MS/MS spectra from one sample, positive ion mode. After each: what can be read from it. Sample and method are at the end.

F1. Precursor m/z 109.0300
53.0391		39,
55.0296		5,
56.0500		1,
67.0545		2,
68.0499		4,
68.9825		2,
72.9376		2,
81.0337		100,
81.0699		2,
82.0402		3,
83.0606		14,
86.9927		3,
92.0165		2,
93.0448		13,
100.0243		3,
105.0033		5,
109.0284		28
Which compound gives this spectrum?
Small ions: 81.0337 C5H5O+, 53.0391 C4H5+. No formula scored well. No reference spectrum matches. Retention 19 s.

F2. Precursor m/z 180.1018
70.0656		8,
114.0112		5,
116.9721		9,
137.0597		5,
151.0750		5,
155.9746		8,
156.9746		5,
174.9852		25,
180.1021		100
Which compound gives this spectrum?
Ion C10H14NO2+, likely [M+H]+ of C10H13NO2; structure open. Retention 33 s.

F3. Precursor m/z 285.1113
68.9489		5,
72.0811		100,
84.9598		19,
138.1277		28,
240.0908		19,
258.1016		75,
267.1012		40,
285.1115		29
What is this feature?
Mass differences fit H2O to 267.1012, HCN to 258.1016, CH3NO to 240.0908. Tentative formulas, best first: C9H21N2O6S+ 0.83. If right, neutral C9H20N2O6S, [M+H]+. Assuming C9H21N2O6S+: main product ions: 267.1012 C9H19N2O5S+, 258.1016 C8H20NO6S+, 240.0908 C8H18NO5S+, 138.1277 C9H16N+, 72.0811 C4H10N+. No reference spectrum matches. Retention 201 s.

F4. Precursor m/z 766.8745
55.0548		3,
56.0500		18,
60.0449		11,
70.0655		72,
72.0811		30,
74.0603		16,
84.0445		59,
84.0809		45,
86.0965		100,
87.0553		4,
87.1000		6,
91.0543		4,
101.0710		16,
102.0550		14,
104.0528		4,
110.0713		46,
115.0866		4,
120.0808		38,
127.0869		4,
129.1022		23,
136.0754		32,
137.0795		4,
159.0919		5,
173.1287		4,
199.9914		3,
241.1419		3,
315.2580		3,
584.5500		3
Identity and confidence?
Small ions: 129.1022 C6H13N2O+, 120.0808 C8H10N+, 110.0713 C5H8N3+, 102.0550 C4H8NO2+, 101.0710 C4H9N2O+, 86.0965 C5H12N+, 84.0809 C5H10N+, 84.0445 C4H6NO+, 74.0603 C3H8NO+, 72.0811 C4H10N+, 70.0655 C4H8N+, 60.0449 C2H6NO+, 56.0500 C3H6N+. Commonly read as 120.0808 (phenylalanine immonium), 110.0713 (histidine immonium), 86.0965 (leucine or isoleucine immonium), though other structures fit. No formula scored well. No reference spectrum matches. Retention 274 s.

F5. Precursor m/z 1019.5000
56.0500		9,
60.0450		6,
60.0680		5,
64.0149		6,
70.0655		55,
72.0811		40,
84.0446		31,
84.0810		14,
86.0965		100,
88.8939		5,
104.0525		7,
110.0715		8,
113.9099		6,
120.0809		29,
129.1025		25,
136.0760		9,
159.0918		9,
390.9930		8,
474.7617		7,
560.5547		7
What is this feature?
Small ions: 159.0918 C10H11N2+, 136.0760 C8H10NO+, 129.1025 C6H13N2O+, 120.0809 C8H10N+, 110.0715 C5H8N3+, 86.0965 C5H12N+, 84.0810 C5H10N+, 84.0446 C4H6NO+, 72.0811 C4H10N+, 70.0655 C4H8N+, 60.0450 C2H6NO+, 56.0500 C3H6N+. Commonly read as 120.0809 (phenylalanine immonium), 86.0965 (leucine or isoleucine immonium), 84.0446 (glutamate or glutamine fragment), though other structures fit. No formula scored well. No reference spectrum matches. Retention 294 s.

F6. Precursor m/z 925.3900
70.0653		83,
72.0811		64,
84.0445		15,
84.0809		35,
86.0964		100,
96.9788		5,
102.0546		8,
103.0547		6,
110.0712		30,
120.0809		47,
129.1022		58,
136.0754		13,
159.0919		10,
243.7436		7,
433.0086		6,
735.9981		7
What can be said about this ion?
Small ions: 159.0919 C10H11N2+, 129.1022 C6H13N2O+, 120.0809 C8H10N+, 110.0712 C5H8N3+, 103.0547 C8H7+, 102.0546 C4H8NO2+, 86.0964 C5H12N+, 84.0809 C5H10N+, 84.0445 C4H6NO+, 72.0811 C4H10N+, 70.0653 C4H8N+. Commonly read as 120.0809 (phenylalanine immonium), 110.0712 (histidine immonium), 86.0964 (leucine or isoleucine immonium), though other structures fit. No formula scored well. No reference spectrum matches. Retention 312 s.

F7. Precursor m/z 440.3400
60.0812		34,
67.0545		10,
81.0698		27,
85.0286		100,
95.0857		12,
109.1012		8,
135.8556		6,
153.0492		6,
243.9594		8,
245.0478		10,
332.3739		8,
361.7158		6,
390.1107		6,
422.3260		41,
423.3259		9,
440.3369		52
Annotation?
Small ions: 109.1012 C8H13+, 95.0857 C7H11+, 85.0286 C4H5O2+, 81.0698 C6H9+, 67.0545 C5H7+, 60.0812 C3H10N+. Commonly read as 85.0286 (the acylcarnitine marker), though other structures fit. No formula scored well. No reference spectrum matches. Retention 313 s.

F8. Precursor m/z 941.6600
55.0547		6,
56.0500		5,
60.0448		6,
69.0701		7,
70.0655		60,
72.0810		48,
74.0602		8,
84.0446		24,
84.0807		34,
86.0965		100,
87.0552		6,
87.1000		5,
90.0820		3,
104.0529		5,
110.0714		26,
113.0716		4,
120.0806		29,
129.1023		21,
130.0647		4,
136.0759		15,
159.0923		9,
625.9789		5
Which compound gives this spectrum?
Small ions: 159.0923 C10H11N2+, 136.0759 C8H10NO+, 129.1023 C6H13N2O+, 120.0806 C8H10N+, 110.0714 C5H8N3+, 87.0552 C3H7N2O+, 86.0965 C5H12N+, 84.0807 C5H10N+, 84.0446 C4H6NO+, 74.0602 C3H8NO+, 72.0810 C4H10N+, 70.0655 C4H8N+, 69.0701 C5H9+, 60.0448 C2H6NO+, 56.0500 C3H6N+, 55.0547 C4H7+. Commonly read as 136.0759 (tyrosine immonium), 120.0806 (phenylalanine immonium), 110.0714 (histidine immonium), though other structures fit. No formula scored well. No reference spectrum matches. Retention 316 s.

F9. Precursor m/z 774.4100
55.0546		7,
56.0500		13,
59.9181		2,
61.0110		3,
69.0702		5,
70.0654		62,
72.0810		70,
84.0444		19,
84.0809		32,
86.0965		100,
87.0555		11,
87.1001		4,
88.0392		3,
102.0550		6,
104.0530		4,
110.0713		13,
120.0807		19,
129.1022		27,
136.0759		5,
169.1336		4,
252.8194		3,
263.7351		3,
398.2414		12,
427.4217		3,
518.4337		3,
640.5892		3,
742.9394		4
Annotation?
Small ions: 129.1022 C6H13N2O+, 120.0807 C8H10N+, 110.0713 C5H8N3+, 102.0550 C4H8NO2+, 87.0555 C3H7N2O+, 86.0965 C5H12N+, 84.0809 C5H10N+, 84.0444 C4H6NO+, 72.0810 C4H10N+, 70.0654 C4H8N+, 56.0500 C3H6N+, 55.0546 C4H7+. Commonly read as 120.0807 (phenylalanine immonium), 86.0965 (leucine or isoleucine immonium), 84.0809 (lysine or pipecolate immonium), though other structures fit. No formula scored well. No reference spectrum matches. Retention 319 s.

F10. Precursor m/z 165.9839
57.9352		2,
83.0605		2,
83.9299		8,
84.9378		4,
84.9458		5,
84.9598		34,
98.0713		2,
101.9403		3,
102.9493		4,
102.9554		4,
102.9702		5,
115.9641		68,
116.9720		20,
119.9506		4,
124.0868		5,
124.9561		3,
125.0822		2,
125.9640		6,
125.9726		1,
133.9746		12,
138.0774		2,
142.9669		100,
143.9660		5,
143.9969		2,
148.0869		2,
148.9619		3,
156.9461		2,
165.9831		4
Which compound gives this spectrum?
Likely inorganic or metal-containing ion. Retention 324 s.

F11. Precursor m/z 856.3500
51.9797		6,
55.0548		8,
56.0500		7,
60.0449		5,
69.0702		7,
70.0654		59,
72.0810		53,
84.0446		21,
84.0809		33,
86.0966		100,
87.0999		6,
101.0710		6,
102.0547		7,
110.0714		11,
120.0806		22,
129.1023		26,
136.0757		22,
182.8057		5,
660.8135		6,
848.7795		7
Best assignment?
Small ions: 136.0757 C8H10NO+, 129.1023 C6H13N2O+, 120.0806 C8H10N+, 110.0714 C5H8N3+, 102.0547 C4H8NO2+, 101.0710 C4H9N2O+, 86.0966 C5H12N+, 84.0809 C5H10N+, 84.0446 C4H6NO+, 72.0810 C4H10N+, 70.0654 C4H8N+, 69.0702 C5H9+, 60.0449 C2H6NO+, 56.0500 C3H6N+, 55.0548 C4H7+. Commonly read as 136.0757 (tyrosine immonium), 120.0806 (phenylalanine immonium), 86.0966 (leucine or isoleucine immonium), though other structures fit. No formula scored well. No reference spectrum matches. Retention 324 s.

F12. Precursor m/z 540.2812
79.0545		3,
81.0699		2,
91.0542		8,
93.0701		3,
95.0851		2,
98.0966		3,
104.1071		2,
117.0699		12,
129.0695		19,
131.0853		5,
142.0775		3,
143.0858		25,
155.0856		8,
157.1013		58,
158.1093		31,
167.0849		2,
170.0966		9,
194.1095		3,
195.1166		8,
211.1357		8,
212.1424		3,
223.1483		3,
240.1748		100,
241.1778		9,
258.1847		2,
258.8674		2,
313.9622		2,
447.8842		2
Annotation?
Small ions: 170.0966 C12H12N+, 157.1013 C12H13+, 155.0856 C12H11+, 143.0858 C11H11+, 129.0695 C10H9+, 117.0699 C9H9+, 91.0542 C7H7+. Tentative formulas, best first: C27H42NO10+ 0.41. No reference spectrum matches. Retention 336 s.

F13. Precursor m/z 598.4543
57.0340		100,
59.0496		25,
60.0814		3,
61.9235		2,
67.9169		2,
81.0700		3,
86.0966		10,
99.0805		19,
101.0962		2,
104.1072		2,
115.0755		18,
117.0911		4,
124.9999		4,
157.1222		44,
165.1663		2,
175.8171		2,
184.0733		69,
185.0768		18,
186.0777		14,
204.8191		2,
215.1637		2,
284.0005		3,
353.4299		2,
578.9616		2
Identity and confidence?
Small ions: 157.1222 C9H17O2+, 115.0755 C6H11O2+, 99.0805 C6H11O+, 86.0966 C5H12N+, 59.0496 C3H7O+, 57.0340 C3H5O+. No formula scored well. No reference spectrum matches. Retention 382 s.

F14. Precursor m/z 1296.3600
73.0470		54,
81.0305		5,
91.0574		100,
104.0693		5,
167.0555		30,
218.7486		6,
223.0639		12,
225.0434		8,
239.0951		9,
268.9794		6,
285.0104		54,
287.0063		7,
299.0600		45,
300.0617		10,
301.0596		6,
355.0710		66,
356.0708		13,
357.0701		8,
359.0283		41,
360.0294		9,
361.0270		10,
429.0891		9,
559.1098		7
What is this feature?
Likely siloxane background ion. Retention 673 s.

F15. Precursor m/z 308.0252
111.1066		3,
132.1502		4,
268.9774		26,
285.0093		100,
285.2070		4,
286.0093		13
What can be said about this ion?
Likely siloxane background ion. Retention 686 s.

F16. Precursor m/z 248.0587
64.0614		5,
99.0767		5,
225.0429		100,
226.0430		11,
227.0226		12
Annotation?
Likely siloxane background ion. Retention 693 s.

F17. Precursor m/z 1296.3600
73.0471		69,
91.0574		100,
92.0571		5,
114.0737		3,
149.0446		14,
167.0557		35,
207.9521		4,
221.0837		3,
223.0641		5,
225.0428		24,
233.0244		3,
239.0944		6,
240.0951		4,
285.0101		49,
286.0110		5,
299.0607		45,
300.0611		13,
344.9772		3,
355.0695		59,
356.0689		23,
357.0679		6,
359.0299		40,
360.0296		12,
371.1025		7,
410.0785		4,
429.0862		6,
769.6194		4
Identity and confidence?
Likely siloxane background ion. Retention 703 s.

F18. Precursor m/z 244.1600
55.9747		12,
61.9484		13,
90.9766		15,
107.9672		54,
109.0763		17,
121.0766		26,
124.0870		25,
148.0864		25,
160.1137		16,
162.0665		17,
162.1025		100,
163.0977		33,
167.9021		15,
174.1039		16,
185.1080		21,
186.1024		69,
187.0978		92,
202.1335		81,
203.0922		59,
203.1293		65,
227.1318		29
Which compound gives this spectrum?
Small ions: 124.0870 C6H10N3+, 109.0763 C6H9N2+. No formula scored well. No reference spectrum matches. Retention 707 s.

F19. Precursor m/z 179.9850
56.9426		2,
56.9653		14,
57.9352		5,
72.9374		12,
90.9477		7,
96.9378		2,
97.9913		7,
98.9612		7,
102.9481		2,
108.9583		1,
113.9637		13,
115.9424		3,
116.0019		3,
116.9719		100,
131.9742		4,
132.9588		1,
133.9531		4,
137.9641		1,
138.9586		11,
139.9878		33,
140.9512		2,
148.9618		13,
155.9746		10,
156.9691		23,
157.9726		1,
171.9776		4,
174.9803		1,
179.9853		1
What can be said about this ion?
Reads as iron adduct ion (FeC5H6N3O+). Retention 715 s.

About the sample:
Organism: Mus musculus
MS platform: Q Exactive
Study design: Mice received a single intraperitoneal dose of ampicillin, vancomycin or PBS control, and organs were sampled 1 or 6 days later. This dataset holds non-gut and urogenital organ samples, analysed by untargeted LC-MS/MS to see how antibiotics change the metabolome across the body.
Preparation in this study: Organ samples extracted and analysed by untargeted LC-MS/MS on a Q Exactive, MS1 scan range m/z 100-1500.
Sex: female
Material: lung
Study: ABX 3D Mouse Plates 22-28
Keywords: 3DMouse
Accession: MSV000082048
